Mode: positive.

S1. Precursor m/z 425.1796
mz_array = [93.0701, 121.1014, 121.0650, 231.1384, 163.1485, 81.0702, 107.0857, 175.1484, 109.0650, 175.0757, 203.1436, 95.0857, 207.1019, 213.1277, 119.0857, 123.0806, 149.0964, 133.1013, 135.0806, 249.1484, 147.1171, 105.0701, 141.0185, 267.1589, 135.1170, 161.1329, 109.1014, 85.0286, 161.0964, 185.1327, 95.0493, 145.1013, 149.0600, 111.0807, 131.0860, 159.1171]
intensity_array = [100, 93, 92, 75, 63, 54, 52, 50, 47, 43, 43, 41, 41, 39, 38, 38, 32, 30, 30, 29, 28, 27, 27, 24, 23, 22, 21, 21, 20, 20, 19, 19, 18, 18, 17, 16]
Neutral losses: C6H8O6 to 249.1484. By mass alone: 163.1485 C12H19+, 161.1329 C12H17+, 159.1171 C12H15+, 149.0964 C10H13O+, 147.1171 C11H15+, 145.1013 C11H13+, 135.1170 C10H15+, 133.1013 C10H13+, 131.0860 C10H11+, 121.1014 C9H13+, 119.0857 C9H11+, 111.0807 C7H11O+, 109.1014 C8H13+, 107.0857 C8H11+, 105.0701 C8H9+, 95.0857 C7H11+, 93.0701 C7H9+, 85.0286 C4H5O2+, 81.0702 C6H9+. Ranked ion formulas (unconfirmed): C21H29O9+, score 0.43. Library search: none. tR 3.7 min.

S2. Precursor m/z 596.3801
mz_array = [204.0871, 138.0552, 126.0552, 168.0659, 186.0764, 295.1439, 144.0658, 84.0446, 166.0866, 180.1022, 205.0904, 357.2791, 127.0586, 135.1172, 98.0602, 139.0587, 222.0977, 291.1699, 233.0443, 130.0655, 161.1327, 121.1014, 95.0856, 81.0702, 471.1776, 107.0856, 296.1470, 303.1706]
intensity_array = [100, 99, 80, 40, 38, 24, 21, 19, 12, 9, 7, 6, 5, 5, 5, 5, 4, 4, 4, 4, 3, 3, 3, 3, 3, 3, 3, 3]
[M+H]+ of C32H53NO9; a weak lead is CC(=O)NC1C(OC2CC3C4CCC(C(C)CCC(=O)O)C4(C)CCC3C3(C)CCC(O)CC23)OC(CO)C(O)C1O or something close to it. Likely class: Steroids and steroid derivatives. Estimated probability 0.52. tR 3.7 min.
Peaks: 84.0446 C4H6NO+ | 98.0602 C5H8NO+ | 126.0552 C6H8NO2+ | 135.1172 C10H15+ | 138.0552 C7H8NO2+ | 144.0658 C6H10NO3+ | 166.0866 C9H12NO2+ | 168.0659 C8H10NO3+ | 180.1022 C10H14NO2+ | 186.0764 C8H12NO4+ | 204.0871 C8H14NO5+ | 222.0977 C8H16NO6+ | 357.2791 C24H37O2+
Chance of each structure for C32H53NO9 [M+H]+: CC(=O)NC1C(OC2CC3C4CCC(C(C)CCC(=O)O)C4(C)CCC3C3(C)CCC(O)CC23)OC(CO)C(O)C1O, p=0.11 | CC(=O)NC1C(OC2CCC3(C)C(C2)CC(O)C2C3CCC3(C)C(C(C)CCC(=O)O)CCC23)OC(CO)C(O)C1O, p=0.08 | CC(=O)NC1C(OC2CC3CC(O)CCC3(C)C3CCC4(C)C(C(C)CCC(=O)O)CCC4C23)OC(CO)C(O)C1O, p=0.05 | CC(=O)NC1C(OC2CCC3(C)C(CCC4C3CC(O)C3(C)C(C(C)CCC(=O)O)CCC43)C2)OC(CO)C(O)C1O, p=0.05 | CC(=O)NC1C(OC2CCC3(C)C(C2)C(O)CC2C4CCC(C(C)CCC(=O)O)C4(C)CCC23)OC(CO)C(O)C1O, p=0.04 | not listed, p=0.67

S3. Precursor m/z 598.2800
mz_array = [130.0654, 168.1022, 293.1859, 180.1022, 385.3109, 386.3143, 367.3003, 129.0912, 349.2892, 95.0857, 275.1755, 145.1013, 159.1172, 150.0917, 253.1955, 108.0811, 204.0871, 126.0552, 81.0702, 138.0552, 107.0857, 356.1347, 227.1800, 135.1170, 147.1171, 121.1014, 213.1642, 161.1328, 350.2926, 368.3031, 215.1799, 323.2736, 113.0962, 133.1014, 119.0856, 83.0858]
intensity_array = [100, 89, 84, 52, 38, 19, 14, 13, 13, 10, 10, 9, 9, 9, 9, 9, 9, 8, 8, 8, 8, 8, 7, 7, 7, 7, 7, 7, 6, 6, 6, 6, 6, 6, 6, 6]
By mass alone: 161.1328 C12H17+, 159.1172 C12H15+, 150.0917 C9H12NO+, 147.1171 C11H15+, 145.1013 C11H13+, 135.1170 C10H15+, 133.1014 C10H13+, 130.0654 C9H8N+, 121.1014 C9H13+, 119.0856 C9H11+, 108.0811 C7H10N+, 107.0857 C8H11+, 95.0857 C7H11+, 83.0858 C6H11+, 81.0702 C6H9+. No formula scored well. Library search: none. tR 3.7 min.

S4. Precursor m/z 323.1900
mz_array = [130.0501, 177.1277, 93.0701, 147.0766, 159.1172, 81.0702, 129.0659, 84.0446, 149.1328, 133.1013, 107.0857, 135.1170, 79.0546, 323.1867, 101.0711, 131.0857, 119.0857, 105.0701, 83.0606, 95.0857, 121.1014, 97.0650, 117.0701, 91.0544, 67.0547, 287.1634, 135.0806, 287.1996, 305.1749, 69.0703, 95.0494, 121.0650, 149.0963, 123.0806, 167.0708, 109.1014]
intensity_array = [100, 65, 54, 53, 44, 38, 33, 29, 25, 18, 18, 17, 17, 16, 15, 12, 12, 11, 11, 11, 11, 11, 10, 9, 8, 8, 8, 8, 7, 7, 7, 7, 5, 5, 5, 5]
By mass alone: 159.1172 C12H15+, 149.1328 C11H17+, 135.1170 C10H15+, 133.1013 C10H13+, 131.0857 C10H11+, 121.1014 C9H13+, 119.0857 C9H11+, 117.0701 C9H9+, 107.0857 C8H11+, 105.0701 C8H9+, 101.0711 C4H9N2O+, 95.0857 C7H11+, 95.0494 C6H7O+, 93.0701 C7H9+, 91.0544 C7H7+, 84.0446 C4H6NO+, 83.0606 C4H7N2+, 81.0702 C6H9+, 79.0546 C6H7+, 69.0703 C5H9+, 67.0547 C5H7+. No formula scored well. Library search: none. tR 3.7 min.

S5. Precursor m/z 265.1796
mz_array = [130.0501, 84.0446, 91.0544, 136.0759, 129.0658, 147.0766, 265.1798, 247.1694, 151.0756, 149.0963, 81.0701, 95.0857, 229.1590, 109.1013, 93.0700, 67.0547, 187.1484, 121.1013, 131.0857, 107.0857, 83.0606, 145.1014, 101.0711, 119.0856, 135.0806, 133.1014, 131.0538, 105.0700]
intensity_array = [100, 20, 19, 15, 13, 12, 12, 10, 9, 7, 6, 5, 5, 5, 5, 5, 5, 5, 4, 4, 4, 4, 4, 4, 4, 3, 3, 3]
Best ion formula, uncertain: C16H25O3+. Some main peaks are unassigned, so the spectrum may be mixed. tR 3.7 min.

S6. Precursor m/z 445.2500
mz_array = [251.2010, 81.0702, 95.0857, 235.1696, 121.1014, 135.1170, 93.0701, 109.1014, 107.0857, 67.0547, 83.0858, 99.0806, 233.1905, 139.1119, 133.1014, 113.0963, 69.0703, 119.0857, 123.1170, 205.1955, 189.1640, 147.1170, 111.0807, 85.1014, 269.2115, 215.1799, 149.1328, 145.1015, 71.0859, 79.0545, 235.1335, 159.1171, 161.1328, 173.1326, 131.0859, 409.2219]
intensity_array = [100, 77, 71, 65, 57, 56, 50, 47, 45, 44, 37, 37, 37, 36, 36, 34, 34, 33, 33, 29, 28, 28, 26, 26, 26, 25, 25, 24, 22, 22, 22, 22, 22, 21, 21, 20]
By mass alone: 173.1326 C13H17+, 161.1328 C12H17+, 159.1171 C12H15+, 149.1328 C11H17+, 147.1170 C11H15+, 145.1015 C11H13+, 135.1170 C10H15+, 133.1014 C10H13+, 131.0859 C10H11+, 123.1170 C9H15+, 121.1014 C9H13+, 119.0857 C9H11+, 109.1014 C8H13+, 107.0857 C8H11+, 95.0857 C7H11+, 93.0701 C7H9+, 85.1014 C6H13+, 83.0858 C6H11+, 81.0702 C6H9+, 79.0545 C6H7+, 71.0859 C5H11+, 69.0703 C5H9+, 67.0547 C5H7+. Ranked ion formulas (unconfirmed): C26H38O4P+, score 0.20. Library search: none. tR 3.7 min.

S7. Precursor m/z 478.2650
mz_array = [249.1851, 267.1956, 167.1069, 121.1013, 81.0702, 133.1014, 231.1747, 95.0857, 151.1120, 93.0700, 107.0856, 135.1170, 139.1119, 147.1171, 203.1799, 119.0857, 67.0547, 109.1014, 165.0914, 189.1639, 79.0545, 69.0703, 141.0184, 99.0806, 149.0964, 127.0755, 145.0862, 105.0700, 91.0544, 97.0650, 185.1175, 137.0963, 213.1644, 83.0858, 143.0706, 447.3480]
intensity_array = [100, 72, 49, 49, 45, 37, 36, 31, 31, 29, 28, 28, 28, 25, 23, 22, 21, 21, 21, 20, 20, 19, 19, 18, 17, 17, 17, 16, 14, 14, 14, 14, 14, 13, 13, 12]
C22H40NO10+; most likely C22H36O10 as [M+NH4]+. No structure assigned. This scan alone may not settle the call. Estimated probability 0.91. tR 3.7 min.
Peaks: 67.0547 C5H7+ | 69.0703 C5H9+ | 79.0545 C6H7+ | 81.0702 C6H9+ | 83.0858 C6H11+ | 91.0544 C7H7+ | 93.0700 C7H9+ | 95.0857 C7H11+ | 97.0650 C6H9O+ | 99.0806 C6H11O+ | 105.0700 C8H9+ | 107.0856 C8H11+ | 109.1014 C8H13+ | 119.0857 C9H11+ | 121.1013 C9H13+ | 127.0755 C7H11O2+ | 133.1014 C10H13+ | 135.1170 C10H15+ | 137.0963 C9H13O+ | 139.1119 C9H15O+ | 141.0184 C6H5O4+ | 143.0706 C7H11O3+ | 145.0862 C7H13O3+ | 147.1171 C11H15+ | 149.0964 C10H13O+ | 151.1120 C10H15O+ | 165.0914 C10H13O2+ | 167.1069 C10H15O2+ | 185.1175 C10H17O3+ | 189.1639 C14H21+ | 203.1799 C15H23+ | 213.1644 C16H21+ | 231.1747 C16H23O+ | 249.1851 C16H25O2+ | 267.1956 C16H27O3+

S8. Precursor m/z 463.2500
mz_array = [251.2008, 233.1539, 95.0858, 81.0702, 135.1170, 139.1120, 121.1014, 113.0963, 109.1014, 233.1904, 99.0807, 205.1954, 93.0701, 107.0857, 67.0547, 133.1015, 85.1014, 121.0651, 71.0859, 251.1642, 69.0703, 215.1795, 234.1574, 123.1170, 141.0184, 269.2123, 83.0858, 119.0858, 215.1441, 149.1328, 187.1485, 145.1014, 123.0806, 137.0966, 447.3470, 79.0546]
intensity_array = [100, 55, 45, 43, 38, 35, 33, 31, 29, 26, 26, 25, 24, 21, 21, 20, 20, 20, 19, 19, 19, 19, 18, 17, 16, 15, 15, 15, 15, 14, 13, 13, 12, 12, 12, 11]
By mass alone: 149.1328 C11H17+, 145.1014 C11H13+, 137.0966 C9H13O+, 135.1170 C10H15+, 133.1015 C10H13+, 123.1170 C9H15+, 121.1014 C9H13+, 121.0651 C8H9O+, 119.0858 C9H11+, 109.1014 C8H13+, 107.0857 C8H11+, 99.0807 C6H11O+, 95.0858 C7H11+, 93.0701 C7H9+, 85.1014 C6H13+, 83.0858 C6H11+, 81.0702 C6H9+, 79.0546 C6H7+, 71.0859 C5H11+, 69.0703 C5H9+, 67.0547 C5H7+. Ranked ion formulas (unconfirmed): C30H31N4O+, score 0.21; C29H35O5+, score 0.11. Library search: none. tR 3.7 min.

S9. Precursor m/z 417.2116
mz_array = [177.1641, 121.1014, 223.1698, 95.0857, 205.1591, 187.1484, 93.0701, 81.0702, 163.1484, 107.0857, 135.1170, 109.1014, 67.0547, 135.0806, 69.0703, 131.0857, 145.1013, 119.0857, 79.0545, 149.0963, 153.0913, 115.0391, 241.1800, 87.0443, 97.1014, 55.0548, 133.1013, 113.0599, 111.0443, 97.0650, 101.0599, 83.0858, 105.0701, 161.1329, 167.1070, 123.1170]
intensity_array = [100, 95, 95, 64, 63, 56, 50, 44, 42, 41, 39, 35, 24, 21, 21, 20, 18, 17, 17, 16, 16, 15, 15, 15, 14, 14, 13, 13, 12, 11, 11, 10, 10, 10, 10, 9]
Best ion formula, uncertain: C20H33O9+. Estimated probability 0.63. tR 3.7 min.
Peaks: 55.0548 C4H7+ | 67.0547 C5H7+ | 69.0703 C5H9+ | 79.0545 C6H7+ | 81.0702 C6H9+ | 83.0858 C6H11+ | 87.0443 C4H7O2+ | 93.0701 C7H9+ | 95.0857 C7H11+ | 97.0650 C6H9O+ | 97.1014 C7H13+ | 101.0599 C5H9O2+ | 105.0701 C8H9+ | 107.0857 C8H11+ | 109.1014 C8H13+ | 111.0443 C6H7O2+ | 113.0599 C6H9O2+ | 115.0391 C5H7O3+ | 119.0857 C9H11+ | 121.1014 C9H13+ | 123.1170 C9H15+ | 131.0857 C10H11+ | 133.1013 C10H13+ | 135.0806 C9H11O+ | 135.1170 C10H15+ | 145.1013 C11H13+ | 149.0963 C10H13O+ | 153.0913 C9H13O2+ | 161.1329 C12H17+ | 163.1484 C12H19+ | 167.1070 C10H15O2+ | 177.1641 C13H21+ | 187.1484 C14H19+ | 205.1591 C14H21O+ | 223.1698 C14H23O2+ | 241.1800 C14H25O3+

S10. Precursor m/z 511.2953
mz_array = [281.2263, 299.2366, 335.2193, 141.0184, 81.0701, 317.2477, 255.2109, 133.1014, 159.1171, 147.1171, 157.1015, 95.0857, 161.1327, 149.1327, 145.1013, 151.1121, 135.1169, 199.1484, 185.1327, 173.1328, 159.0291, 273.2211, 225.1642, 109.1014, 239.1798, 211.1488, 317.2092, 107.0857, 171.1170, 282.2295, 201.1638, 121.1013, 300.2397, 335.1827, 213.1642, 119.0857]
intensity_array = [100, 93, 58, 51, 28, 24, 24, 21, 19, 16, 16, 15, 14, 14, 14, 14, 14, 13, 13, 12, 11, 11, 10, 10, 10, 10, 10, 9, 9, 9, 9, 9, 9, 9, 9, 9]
By mass alone: 173.1328 C13H17+, 171.1170 C13H15+, 161.1327 C12H17+, 159.1171 C12H15+, 157.1015 C12H13+, 151.1121 C10H15O+, 149.1327 C11H17+, 147.1171 C11H15+, 145.1013 C11H13+, 135.1169 C10H15+, 133.1014 C10H13+, 121.1013 C9H13+, 119.0857 C9H11+, 109.1014 C8H13+, 107.0857 C8H11+, 95.0857 C7H11+, 81.0701 C6H9+. No formula scored well. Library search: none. tR 3.7 min.

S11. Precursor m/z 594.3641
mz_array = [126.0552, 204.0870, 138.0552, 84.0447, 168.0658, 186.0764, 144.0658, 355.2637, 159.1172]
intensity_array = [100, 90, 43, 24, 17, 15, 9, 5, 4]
[M+H]+ of C32H51NO9; a weak lead is CC(=O)NC1C(OC2C=C3CC(O)CCC3(C)C3CCC4(C)C(C(C)CCC(=O)O)CCC4C23)OC(CO)C(O)C1O or something close to it. Likely class: Steroids and steroid derivatives. Estimated probability 0.51. tR 3.7 min.
Peaks: 84.0447 C4H6NO+ | 126.0552 C6H8NO2+ | 138.0552 C7H8NO2+ | 144.0658 C6H10NO3+ | 159.1172 C12H15+ | 168.0658 C8H10NO3+ | 186.0764 C8H12NO4+ | 204.0870 C8H14NO5+ | 355.2637 C24H35O2+
Chance of each structure: CC(=O)NC1C(OC2C=C3CC(O)CCC3(C)C3CCC4(C)C(C(C)CCC(=O)O)CCC4C23)OC(CO)C(O)C1O as [M+H]+, p=0.34 | CC(=O)NC1C(OC2CCC3(C)C(C2)C(O)C(O)C2C4CCC(C(C)CCC(=O)O)C4(C)CCC23)OC(CO)C(O)C1O as [M+H-H2O]+, p=0.08 | not listed, p=0.58

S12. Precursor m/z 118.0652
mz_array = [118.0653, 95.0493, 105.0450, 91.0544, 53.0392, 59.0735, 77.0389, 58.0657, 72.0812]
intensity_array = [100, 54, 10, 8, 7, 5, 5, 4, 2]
The ion is C8H8N+. tR 3.7 min.

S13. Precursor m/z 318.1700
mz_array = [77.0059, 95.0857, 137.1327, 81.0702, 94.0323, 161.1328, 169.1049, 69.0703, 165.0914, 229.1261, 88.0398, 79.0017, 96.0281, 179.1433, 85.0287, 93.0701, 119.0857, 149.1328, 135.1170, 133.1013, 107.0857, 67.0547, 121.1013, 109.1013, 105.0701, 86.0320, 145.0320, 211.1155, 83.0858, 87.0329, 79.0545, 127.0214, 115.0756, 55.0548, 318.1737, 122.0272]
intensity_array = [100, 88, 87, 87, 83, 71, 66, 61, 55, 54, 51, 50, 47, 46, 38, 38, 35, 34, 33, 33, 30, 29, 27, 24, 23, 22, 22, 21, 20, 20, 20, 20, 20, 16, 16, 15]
By mass alone: 161.1328 C12H17+, 149.1328 C11H17+, 137.1327 C10H17+, 135.1170 C10H15+, 133.1013 C10H13+, 121.1013 C9H13+, 119.0857 C9H11+, 115.0756 C6H11O2+, 109.1013 C8H13+, 107.0857 C8H11+, 105.0701 C8H9+, 95.0857 C7H11+, 93.0701 C7H9+, 88.0398 C3H6NO2+, 85.0287 C4H5O2+, 83.0858 C6H11+, 81.0702 C6H9+, 79.0545 C6H7+, 69.0703 C5H9+, 67.0547 C5H7+, 55.0548 C4H7+. No formula scored well. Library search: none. tR 3.7 min.

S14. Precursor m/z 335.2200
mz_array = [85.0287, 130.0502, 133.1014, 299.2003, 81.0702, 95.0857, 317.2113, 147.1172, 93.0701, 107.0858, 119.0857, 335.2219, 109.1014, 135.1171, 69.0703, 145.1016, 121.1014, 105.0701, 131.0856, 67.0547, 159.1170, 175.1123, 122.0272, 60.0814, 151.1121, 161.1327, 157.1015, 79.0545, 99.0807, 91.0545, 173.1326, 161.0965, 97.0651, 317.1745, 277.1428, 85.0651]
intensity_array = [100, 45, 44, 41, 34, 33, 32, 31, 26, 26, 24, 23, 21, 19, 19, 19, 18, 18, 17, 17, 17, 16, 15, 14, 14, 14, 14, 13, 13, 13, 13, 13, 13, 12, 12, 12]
Best ion formula, uncertain: C20H31O4+. Estimated probability 0.88. tR 3.7 min.
Peaks: 67.0547 C5H7+ | 69.0703 C5H9+ | 79.0545 C6H7+ | 81.0702 C6H9+ | 85.0287 C4H5O2+ | 85.0651 C5H9O+ | 91.0545 C7H7+ | 93.0701 C7H9+ | 95.0857 C7H11+ | 97.0651 C6H9O+ | 99.0807 C6H11O+ | 105.0701 C8H9+ | 107.0858 C8H11+ | 109.1014 C8H13+ | 119.0857 C9H11+ | 121.1014 C9H13+ | 131.0856 C10H11+ | 133.1014 C10H13+ | 135.1171 C10H15+ | 145.1016 C11H13+ | 147.1172 C11H15+ | 151.1121 C10H15O+ | 157.1015 C12H13+ | 159.1170 C12H15+ | 161.0965 C11H13O+ | 161.1327 C12H17+ | 173.1326 C13H17+ | 175.1123 C12H15O+ | 277.1428 C16H21O4+ | 299.2003 C20H27O2+ | 317.2113 C20H29O3+ | 335.2219 C20H31O4+ (precursor)

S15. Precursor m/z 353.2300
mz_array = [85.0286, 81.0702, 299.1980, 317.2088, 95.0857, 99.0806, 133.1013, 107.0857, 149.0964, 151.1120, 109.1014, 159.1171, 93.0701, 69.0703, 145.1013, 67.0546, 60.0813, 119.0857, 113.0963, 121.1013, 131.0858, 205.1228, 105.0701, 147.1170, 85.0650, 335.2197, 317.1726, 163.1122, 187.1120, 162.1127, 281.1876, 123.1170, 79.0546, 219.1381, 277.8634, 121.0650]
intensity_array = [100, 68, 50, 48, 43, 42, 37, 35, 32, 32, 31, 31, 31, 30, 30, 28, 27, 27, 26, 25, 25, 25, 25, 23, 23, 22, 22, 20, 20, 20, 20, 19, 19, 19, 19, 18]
Best ion formula, uncertain: C20H33O5+. This ion alone may not settle the call. Estimated probability 0.80. tR 3.7 min.
Peaks: 67.0546 C5H7+ | 69.0703 C5H9+ | 79.0546 C6H7+ | 81.0702 C6H9+ | 85.0286 C4H5O2+ | 85.0650 C5H9O+ | 93.0701 C7H9+ | 95.0857 C7H11+ | 99.0806 C6H11O+ | 105.0701 C8H9+ | 107.0857 C8H11+ | 109.1014 C8H13+ | 113.0963 C7H13O+ | 119.0857 C9H11+ | 121.0650 C8H9O+ | 121.1013 C9H13+ | 123.1170 C9H15+ | 131.0858 C10H11+ | 133.1013 C10H13+ | 145.1013 C11H13+ | 147.1170 C11H15+ | 149.0964 C10H13O+ | 151.1120 C10H15O+ | 159.1171 C12H15+ | 163.1122 C11H15O+ | 187.1120 C13H15O+ | 205.1228 C13H17O2+ | 219.1381 C14H19O2+

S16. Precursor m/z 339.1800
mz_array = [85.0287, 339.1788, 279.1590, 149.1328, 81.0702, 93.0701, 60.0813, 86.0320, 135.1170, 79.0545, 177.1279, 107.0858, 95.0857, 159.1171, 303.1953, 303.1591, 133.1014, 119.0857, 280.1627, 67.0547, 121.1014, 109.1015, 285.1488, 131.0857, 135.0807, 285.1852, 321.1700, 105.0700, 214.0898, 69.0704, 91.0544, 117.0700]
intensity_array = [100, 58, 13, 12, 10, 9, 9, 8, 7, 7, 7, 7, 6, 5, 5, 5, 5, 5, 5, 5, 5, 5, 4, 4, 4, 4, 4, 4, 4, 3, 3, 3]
Best ion formula, uncertain: C16H28NaO6+. Estimated probability 0.63. tR 3.6 min.
Peaks: 67.0547 C5H7+ | 79.0545 C6H7+ | 81.0702 C6H9+ | 85.0287 C4H5O2+ | 93.0701 C7H9+ | 95.0857 C7H11+ | 107.0858 C8H11+ | 109.1015 C8H13+ | 119.0857 C9H11+ | 121.1014 C9H13+ | 131.0857 C10H11+ | 133.1014 C10H13+ | 135.0807 C9H11O+ | 135.1170 C10H15+ | 149.1328 C11H17+ | 159.1171 C12H15+ | 177.1279 C12H17O+ | 279.1590 C16H23O4+ | 339.1788 C16H28NaO6+ (precursor)

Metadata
Source: Homo sapiens
Instrument: Q Exactive
Extract: methanol
Material: urine
Method: C18 positive ESI, Q Exactive
Clinical group: healthy
Project: Amerindians UrbanizationGradient
Keywords: feces, urine, skin, urban
Repository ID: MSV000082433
